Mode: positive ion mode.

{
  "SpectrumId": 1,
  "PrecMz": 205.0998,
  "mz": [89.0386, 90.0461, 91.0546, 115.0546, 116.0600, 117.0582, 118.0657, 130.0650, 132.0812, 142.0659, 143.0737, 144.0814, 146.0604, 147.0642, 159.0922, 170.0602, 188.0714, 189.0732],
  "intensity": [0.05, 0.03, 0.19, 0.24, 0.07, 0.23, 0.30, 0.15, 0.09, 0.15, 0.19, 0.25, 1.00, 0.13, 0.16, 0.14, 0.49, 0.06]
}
The ion is C11H13N2O2+. Class: Indoles and derivatives. A better scan would help confirm this. (p = 0.97). RT 6.1 min.
Peak formulas, by exact mass: 188.0714 = C11H10NO2+ (loss of NH3); 170.0602 = C11H8NO+ (loss of H2O + NH3); 159.0922 = C10H11N2+ (loss of CH2O2); 146.0604 = C9H8NO+ (loss of C2H5NO); 144.0814 = C10H10N+ (loss of CH3NO2); 142.0659 = C10H8N+ (loss of CH5NO2); 132.0812 = C9H10N+ (loss of C2H3NO2); 130.0650 = C9H8N+ (loss of C2H5NO2); 118.0657 = C8H8N+ (loss of C3H5NO2); 115.0546 = C9H7+ (loss of C2H6N2O2); 91.0546 = C7H7+ (loss of C4H6N2O2); 89.0386 = C7H5+ (loss of C4H8N2O2)

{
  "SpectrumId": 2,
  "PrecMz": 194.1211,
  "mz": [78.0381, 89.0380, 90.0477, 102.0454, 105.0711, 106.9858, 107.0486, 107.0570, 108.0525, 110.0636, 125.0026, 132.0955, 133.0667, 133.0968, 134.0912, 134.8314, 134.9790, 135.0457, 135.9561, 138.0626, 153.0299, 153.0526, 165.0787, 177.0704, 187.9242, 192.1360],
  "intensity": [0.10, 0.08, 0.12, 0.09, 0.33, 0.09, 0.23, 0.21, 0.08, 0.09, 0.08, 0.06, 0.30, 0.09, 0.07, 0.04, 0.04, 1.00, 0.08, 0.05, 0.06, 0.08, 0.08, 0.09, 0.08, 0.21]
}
Ion formula probably C11H16NO2+. (p = 0.84). RT 6.1 min.
Peak formulas, by exact mass: 135.0457 = C8H7O2+ (loss of C3H9N); 133.0667 = C9H9O+ (loss of C2H7NO); 107.0486 = C7H7O+ (loss of C4H9NO); 105.0711 = C8H9+ (loss of C3H7NO2); 89.0380 = C7H5+ (loss of C4H11NO2)

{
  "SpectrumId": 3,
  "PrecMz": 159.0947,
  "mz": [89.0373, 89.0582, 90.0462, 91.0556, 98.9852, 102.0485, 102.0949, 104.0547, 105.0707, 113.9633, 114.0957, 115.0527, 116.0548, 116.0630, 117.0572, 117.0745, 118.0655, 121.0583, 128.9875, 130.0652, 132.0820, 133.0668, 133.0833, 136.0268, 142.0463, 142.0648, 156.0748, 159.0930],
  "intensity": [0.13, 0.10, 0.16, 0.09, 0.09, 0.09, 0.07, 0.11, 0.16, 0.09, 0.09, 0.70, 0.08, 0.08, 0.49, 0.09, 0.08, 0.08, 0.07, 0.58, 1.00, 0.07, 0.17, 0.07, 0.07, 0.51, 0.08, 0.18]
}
Ion formula probably C10H11N2+. (p = 0.84). RT 6.2 min.
Possible structures for C10H10N2 [M+H]+ (probability): 1,5-Naphthalenediamine, Nc1cccc2c(N)cccc12, p=0.10; not listed, p=0.90
Peak formulas, by exact mass: 159.0930 = precursor; 142.0648 = C10H8N+ (loss of NH3); 132.0820 = C9H10N+ (loss of HCN); 130.0652 = C9H8N+ (loss of CH3N); 118.0655 = C8H8N+ (loss of C2H3N); 115.0527 = C9H7+ (loss of CH4N2); 105.0707 = C8H9+ (loss of C2H2N2); 91.0556 = C7H7+ (loss of C3H4N2); 89.0373 = C7H5+ (loss of C3H6N2)

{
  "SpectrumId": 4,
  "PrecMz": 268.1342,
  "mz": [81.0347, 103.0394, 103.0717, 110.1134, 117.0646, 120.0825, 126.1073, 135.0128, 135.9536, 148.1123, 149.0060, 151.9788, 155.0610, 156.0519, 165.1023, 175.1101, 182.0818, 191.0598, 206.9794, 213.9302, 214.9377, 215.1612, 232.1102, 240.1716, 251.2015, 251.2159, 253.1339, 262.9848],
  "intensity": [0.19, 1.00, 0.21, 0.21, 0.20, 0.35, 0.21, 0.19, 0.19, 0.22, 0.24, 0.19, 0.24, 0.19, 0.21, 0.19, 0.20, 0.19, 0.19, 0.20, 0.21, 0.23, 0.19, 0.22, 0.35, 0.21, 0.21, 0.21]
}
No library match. No formula scored well. Neutral losses: 2 H2O to 232.1102. Low-mass fragments fit 117.0646 C4H9N2O2+. RT 6.3 min.

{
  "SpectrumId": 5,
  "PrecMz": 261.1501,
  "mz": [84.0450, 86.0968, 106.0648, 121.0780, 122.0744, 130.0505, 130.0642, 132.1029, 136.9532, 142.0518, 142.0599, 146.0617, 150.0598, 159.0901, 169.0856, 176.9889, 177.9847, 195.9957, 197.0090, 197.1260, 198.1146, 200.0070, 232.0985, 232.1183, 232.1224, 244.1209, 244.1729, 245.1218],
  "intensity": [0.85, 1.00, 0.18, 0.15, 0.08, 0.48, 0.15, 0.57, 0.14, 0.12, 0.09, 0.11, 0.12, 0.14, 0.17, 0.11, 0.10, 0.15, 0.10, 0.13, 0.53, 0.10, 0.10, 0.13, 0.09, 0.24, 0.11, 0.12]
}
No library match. No formula scored well. Neutral losses: NH3 to 244.1209. Low-mass fragments fit 86.0968 C5H12N+, 84.0450 C4H6NO+. RT 6.3 min.

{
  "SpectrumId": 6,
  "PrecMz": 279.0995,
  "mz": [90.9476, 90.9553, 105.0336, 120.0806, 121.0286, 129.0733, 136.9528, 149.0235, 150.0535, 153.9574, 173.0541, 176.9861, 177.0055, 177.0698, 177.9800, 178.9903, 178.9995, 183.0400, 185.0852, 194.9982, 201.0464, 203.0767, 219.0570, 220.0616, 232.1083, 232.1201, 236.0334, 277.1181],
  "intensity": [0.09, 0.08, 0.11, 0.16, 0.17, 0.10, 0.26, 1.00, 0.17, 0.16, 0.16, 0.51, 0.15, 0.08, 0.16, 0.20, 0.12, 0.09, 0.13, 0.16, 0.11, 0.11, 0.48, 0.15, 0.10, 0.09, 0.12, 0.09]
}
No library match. No formula scored well. Neutral losses: C5H7NO3 to 150.0535. Low-mass fragments fit 173.0541 C6H9N2O4+. RT 6.3 min.

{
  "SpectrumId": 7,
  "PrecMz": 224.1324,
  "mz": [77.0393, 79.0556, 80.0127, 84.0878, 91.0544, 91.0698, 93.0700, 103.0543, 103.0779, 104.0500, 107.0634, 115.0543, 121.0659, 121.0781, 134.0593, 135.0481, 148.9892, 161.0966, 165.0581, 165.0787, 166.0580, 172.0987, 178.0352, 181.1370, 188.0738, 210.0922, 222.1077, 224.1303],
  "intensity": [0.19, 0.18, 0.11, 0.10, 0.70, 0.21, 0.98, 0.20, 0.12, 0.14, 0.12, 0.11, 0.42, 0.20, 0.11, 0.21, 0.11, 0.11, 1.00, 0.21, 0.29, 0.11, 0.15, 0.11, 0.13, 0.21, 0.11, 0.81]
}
The ion is C12H18NO3+. A better scan would help confirm this. (p = 0.97). RT 6.4 min.
Peak formulas, by exact mass: 224.1303 = precursor; 172.0987 = C8H14NO3+ (loss of C4H4); 161.0966 = C11H13O+ (loss of CH5NO2); 134.0593 = C8H8NO+ (loss of C4H10O2); 121.0659 = C8H9O+ (loss of C4H9NO2); 115.0543 = C9H7+ (loss of C3H11NO3); 104.0500 = C7H6N+ (loss of C5H12O3); 103.0543 = C8H7+ (loss of C4H11NO3); 93.0700 = C7H9+ (loss of C5H9NO3); 91.0544 = C7H7+ (loss of C5H11NO3); 80.0127 = C4H2NO+ (loss of C8H16O2); 79.0556 = C6H7+ (loss of C6H11NO3); 77.0393 = C6H5+ (loss of C6H13NO3)

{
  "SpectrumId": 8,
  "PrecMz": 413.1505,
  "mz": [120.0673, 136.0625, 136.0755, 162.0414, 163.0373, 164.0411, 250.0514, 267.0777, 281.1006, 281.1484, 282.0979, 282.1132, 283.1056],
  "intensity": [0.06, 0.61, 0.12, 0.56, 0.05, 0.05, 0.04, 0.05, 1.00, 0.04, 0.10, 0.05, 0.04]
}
Reads as metal adduct ion. (p = 0.58). RT 6.5 min.

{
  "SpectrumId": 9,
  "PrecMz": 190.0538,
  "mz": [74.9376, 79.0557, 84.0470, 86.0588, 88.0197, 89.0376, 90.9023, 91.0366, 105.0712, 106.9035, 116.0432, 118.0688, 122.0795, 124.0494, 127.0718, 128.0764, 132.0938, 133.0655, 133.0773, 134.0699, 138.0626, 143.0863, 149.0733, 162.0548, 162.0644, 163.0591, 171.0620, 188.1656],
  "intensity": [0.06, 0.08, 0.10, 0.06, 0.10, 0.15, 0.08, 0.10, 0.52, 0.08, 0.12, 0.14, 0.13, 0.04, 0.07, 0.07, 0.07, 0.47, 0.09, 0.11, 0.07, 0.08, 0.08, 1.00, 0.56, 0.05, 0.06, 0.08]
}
Ion formula probably C10H8NO3+. A better scan would help confirm this. Much of the strong signal is not assigned to this ion. RT 6.5 min.

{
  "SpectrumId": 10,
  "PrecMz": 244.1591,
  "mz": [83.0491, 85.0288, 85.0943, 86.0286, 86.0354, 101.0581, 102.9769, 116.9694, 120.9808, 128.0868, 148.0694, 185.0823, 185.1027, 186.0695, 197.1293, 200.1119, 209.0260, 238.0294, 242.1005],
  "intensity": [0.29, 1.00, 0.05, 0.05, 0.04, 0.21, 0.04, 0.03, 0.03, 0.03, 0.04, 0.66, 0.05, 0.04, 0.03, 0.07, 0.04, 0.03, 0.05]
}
Ion formula probably C12H22NO4+. A better scan would help confirm this. (p = 0.54). RT 6.6 min.
Peak formulas, by exact mass: 185.0823 = C9H13O4+ (loss of C3H9N); 101.0581 = C5H9O2+ (loss of C7H13NO2); 85.0288 = C4H5O2+ (loss of C8H17NO2); 83.0491 = C5H7O+ (loss of C7H15NO3)

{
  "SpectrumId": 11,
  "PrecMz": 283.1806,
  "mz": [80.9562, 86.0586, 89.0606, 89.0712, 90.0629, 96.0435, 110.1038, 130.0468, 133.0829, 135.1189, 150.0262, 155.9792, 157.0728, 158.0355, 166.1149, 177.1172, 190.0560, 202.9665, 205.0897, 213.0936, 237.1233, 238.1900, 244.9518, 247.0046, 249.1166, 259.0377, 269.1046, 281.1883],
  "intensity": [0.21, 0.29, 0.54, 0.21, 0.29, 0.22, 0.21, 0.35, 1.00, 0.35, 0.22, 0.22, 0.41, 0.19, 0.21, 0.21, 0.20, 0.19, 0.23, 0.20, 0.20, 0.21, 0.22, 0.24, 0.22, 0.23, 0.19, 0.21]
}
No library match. No formula scored well. Low-mass fragments fit 89.0712 C3H9N2O+, 89.0606 C4H9O2+, 86.0586 C4H8NO+. RT 6.6 min.

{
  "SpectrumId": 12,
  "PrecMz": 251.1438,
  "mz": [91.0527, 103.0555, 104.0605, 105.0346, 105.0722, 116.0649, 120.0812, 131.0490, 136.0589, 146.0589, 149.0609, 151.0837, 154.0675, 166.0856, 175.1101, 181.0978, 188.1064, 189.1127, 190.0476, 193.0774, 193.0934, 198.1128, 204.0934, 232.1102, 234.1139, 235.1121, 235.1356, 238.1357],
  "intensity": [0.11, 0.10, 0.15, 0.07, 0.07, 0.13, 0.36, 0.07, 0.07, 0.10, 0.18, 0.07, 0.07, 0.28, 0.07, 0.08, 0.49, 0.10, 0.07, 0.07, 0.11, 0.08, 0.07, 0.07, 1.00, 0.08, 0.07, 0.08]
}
Ion formula probably C13H19N2O3+. A better scan would help confirm this. (p = 0.70). RT 6.6 min.
Peak formulas, by exact mass: 234.1139 = C13H16NO3+ (loss of NH3); 198.1128 = C10H16NO3+ (loss of C3H3N); 188.1064 = C12H14NO+ (loss of CH5NO2); 181.0978 = C9H13N2O2+ (loss of C4H6O); 175.1101 = C12H15O+ (loss of CH4N2O2); 166.0856 = C9H12NO2+ (loss of C4H7NO); 149.0609 = C9H9O2+ (loss of C4H10N2O); 146.0589 = C9H8NO+ (loss of C4H11NO2); 131.0490 = C9H7O+ (loss of C4H12N2O2); 120.0812 = C8H10N+ (loss of C5H9NO3); 105.0346 = C7H5O+ (loss of C6H14N2O2); 103.0555 = C8H7+ (loss of C5H12N2O3); 91.0527 = C7H7+ (loss of C6H12N2O3)

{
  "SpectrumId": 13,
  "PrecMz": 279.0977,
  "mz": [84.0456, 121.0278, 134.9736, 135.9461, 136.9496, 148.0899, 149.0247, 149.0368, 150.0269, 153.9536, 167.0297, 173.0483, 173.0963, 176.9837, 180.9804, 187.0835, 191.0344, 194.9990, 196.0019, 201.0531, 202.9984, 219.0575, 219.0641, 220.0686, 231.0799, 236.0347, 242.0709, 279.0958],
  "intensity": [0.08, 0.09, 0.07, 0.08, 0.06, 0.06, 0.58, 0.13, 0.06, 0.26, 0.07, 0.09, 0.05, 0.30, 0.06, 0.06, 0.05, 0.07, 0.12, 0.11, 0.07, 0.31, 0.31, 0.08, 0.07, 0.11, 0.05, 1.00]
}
Ion formula probably C18H16OP+. A better scan would help confirm this. Much of the strong signal is not assigned to this ion. RT 6.7 min.

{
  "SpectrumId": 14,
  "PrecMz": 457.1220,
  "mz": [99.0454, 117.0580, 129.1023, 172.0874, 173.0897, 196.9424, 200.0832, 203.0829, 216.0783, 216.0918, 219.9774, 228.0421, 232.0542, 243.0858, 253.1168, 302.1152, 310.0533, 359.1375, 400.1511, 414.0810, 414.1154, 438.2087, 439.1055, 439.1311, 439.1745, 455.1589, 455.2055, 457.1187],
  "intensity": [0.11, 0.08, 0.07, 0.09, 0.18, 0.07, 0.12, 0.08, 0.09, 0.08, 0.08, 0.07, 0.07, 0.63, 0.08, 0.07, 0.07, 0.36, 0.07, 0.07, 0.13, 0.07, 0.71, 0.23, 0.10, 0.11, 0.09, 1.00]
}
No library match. No formula scored well. Neutral losses: H2O to 439.1055, HNCO to 414.1154. RT 6.9 min.

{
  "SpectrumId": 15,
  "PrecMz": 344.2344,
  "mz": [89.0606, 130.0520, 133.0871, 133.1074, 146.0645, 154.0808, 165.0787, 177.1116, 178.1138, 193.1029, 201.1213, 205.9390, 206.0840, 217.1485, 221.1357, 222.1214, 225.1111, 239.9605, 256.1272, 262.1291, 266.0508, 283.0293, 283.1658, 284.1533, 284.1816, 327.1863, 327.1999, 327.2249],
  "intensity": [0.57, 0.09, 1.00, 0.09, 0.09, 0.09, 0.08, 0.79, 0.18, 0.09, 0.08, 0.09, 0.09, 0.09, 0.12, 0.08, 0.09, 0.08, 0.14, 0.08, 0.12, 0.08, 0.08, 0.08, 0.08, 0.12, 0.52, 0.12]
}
Tentatively heptaethylene glycol, OCCOCCOCCOCCOCCOCCOCCO (C14H30O8, [M+NH4]+). A better scan would help confirm this. (p = 0.55). RT 6.9 min.
Possible structures for C14H30O8 [M+NH4]+ (probability): heptaethylene glycol, OCCOCCOCCOCCOCCOCCOCCO, p=0.55; not listed, p=0.45
Peak formulas, by exact mass: 327.1999 = C14H31O8+ (loss of NH3); 177.1116 = C8H17O4+ (loss of C6H17NO4); 133.0871 = C6H13O3+; 89.0606 = C4H9O2+

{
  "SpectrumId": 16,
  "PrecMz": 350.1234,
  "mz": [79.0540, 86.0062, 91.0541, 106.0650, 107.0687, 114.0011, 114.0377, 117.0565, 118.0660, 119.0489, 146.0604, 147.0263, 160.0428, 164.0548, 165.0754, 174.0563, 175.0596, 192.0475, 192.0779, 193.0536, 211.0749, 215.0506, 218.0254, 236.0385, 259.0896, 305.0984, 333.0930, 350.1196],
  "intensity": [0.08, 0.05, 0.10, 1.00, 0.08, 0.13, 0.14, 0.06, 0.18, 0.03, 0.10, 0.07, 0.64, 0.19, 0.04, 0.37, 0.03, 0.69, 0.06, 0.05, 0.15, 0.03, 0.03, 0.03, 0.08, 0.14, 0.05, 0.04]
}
Tentatively Ampicillin, CC1(C)SC2C(NC(=O)C(N)c3ccccc3)C(=O)N2C1C(=O)O or a related isomer (C16H19N3O4S, [M+H]+). A better scan would help confirm this. (p = 0.59). RT 6.9 min.
Possible structures for C16H19N3O4S [M+H]+ (probability): Ampicillin, CC1(C)SC2C(NC(=O)C(N)c3ccccc3)C(=O)N2C1C(=O)O, p=0.59; not listed, p=0.41
Peak formulas, by exact mass: 350.1196 = precursor; 333.0930 = C16H17N2O4S+ (loss of NH3); 305.0984 = C15H17N2O3S+ (loss of CH3NO); 259.0896 = C14H15N2OS+ (loss of C2H5NO3); 192.0779 = C9H10N3O2+ (loss of C7H10O2S); 192.0475 = C10H10NOS+ (loss of C6H10N2O3); 174.0563 = C10H8NO2+ (loss of C6H12N2O2S); 164.0548 = C9H10NS+ (loss of C7H10N2O4); 160.0428 = C6H10NO2S+ (loss of C10H10N2O2); 147.0263 = C9H7S+; 146.0604 = C9H8NO+; 118.0660 = C8H8N+; 117.0565 = C5H9O3+; 114.0377 = C5H8NS+; 114.0011 = C4H4NOS+; 106.0650 = C7H8N+; 91.0541 = C7H7+; 86.0062 = C3H4NS+; 79.0540 = C6H7+

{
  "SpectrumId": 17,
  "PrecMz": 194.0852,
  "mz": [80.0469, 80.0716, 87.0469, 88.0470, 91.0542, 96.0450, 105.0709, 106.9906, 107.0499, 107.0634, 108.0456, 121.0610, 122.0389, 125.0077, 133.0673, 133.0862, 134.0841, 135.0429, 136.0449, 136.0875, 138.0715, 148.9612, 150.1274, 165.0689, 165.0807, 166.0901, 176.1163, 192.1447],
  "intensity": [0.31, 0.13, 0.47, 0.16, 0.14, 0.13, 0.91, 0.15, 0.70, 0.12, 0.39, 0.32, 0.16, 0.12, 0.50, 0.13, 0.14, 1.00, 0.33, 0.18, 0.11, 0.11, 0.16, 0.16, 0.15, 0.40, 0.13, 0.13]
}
Ion formula probably C10H12NO3+. A better scan would help confirm this. RT 7.2 min.

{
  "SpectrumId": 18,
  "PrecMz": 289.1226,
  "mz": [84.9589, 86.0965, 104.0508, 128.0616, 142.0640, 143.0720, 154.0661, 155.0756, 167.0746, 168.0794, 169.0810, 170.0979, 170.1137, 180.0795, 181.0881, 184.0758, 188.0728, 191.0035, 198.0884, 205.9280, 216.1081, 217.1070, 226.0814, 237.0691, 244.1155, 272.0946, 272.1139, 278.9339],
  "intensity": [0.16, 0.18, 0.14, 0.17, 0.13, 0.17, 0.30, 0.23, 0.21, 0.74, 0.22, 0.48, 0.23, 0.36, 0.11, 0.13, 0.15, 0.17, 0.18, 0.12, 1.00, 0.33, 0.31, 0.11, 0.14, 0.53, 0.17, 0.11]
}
Ion formula probably C15H17N2O4+. (p = 0.63). RT 7.3 min.
Possible structures for C15H16N2O4 [M+H]+ (probability): O=C(O)CCC1NC(C(=O)O)Cc2c1[nH]c1ccccc21, p=0.39; not listed, p=0.61
Peak formulas, by exact mass: 272.0946 = C15H14NO4+ (loss of NH3); 188.0728 = C11H10NO2+ (loss of C4H7NO2); 184.0758 = C12H10NO+ (loss of C3H7NO3); 180.0795 = C13H10N+ (loss of C2H7NO4); 170.0979 = C12H12N+ (loss of C3H5NO4); 168.0794 = C12H10N+ (loss of C3H7NO4); 154.0661 = C11H8N+ (loss of C4H9NO4); 143.0720 = C7H11O3+ (loss of C8H6N2O); 142.0640 = C10H8N+ (loss of C5H9NO4); 104.0508 = C7H6N+ (loss of C8H11NO4); 86.0965 = C5H12N+

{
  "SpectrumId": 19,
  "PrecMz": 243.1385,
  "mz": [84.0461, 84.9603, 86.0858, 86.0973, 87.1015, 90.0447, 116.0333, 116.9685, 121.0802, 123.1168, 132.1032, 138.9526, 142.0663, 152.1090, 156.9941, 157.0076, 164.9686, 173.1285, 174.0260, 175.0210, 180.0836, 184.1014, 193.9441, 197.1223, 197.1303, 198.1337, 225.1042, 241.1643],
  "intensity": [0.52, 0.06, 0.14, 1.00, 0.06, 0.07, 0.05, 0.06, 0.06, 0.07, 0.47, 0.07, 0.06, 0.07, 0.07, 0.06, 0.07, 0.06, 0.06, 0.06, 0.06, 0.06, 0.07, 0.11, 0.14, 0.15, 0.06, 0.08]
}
Ion formula probably C11H19N2O4+. A better scan would help confirm this. (p = 0.71). RT 7.3 min.
Possible structures for C11H18N2O4 [M+H]+ (probability): Pyroglutamylleucine, CC(C)CC(NC(=O)C1CCC(=O)N1)C(=O)O, p=0.09; PyroglutamylIsoleucine, CCC(C)C(NC(=O)C1CCC(=O)N1)C(=O)O, p=0.04; not listed, p=0.87
Peak formulas, by exact mass: 197.1303 = C10H17N2O2+ (loss of CH2O2); 173.1285 = C8H17N2O2+ (loss of C3H2O2); 152.1090 = C9H14NO+ (loss of C2H5NO3); 142.0663 = C10H8N+ (loss of CH11NO4); 132.1032 = C6H14NO2+ (loss of C5H5NO2); 123.1168 = C9H15+ (loss of C2H4N2O4); 116.0333 = C4H6NO3+ (loss of C7H13NO); 86.0973 = C5H12N+ (loss of C6H7NO4); 84.0461 = C4H6NO+ (loss of C7H13NO3)
